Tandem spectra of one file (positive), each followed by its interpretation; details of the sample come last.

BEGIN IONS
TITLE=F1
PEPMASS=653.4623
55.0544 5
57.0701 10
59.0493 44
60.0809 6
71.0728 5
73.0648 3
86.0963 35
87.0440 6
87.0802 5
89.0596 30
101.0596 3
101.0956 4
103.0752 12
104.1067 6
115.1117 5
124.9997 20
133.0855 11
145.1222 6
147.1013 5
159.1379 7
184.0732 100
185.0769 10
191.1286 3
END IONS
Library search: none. Formula: undetermined. Low-mass fragments fit 159.1379 C9H19O2+, 147.1013 C7H15O3+, 145.1222 C8H17O2+, 133.0855 C6H13O3+, 104.1067 C5H14NO+, 103.0752 C5H11O2+, 89.0596 C4H9O2+, 87.0440 C4H7O2+, 86.0963 C5H12N+, 60.0809 C3H10N+, 59.0493 C3H7O+, 57.0701 C4H9+, 55.0544 C4H7+. It comes off at 7.7 min.

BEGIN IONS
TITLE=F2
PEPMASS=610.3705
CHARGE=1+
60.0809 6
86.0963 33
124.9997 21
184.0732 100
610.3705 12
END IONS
A weak lead: PC 21:1;O2, C29H56NO10P, [M+H]+. It comes off at 7.7 min.
Peak formulas, by exact mass: 610.3705 precursor | 124.9997 C2H6O4P+ | 86.0963 C5H12N+ | 60.0809 C3H10N+

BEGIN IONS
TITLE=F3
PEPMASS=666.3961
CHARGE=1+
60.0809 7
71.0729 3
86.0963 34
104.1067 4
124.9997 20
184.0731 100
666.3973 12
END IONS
Probably PC 24:2;O3, C32H60NO11P, as [M+H]+. It comes off at 7.7 min.
Peak formulas, by exact mass: 666.3973 precursor | 124.9997 C2H6O4P+ | 86.0963 C5H12N+ | 60.0809 C3H10N+

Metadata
Species: Mus musculus
Acquired on: Q Exactive
Preparation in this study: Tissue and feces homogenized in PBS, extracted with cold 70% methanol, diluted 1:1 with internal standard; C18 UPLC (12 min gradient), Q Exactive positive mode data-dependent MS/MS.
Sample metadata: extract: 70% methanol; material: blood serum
Title: BAAT knockout mouse metabolome
Tags: Mouse, bile acid, BAAT
Repository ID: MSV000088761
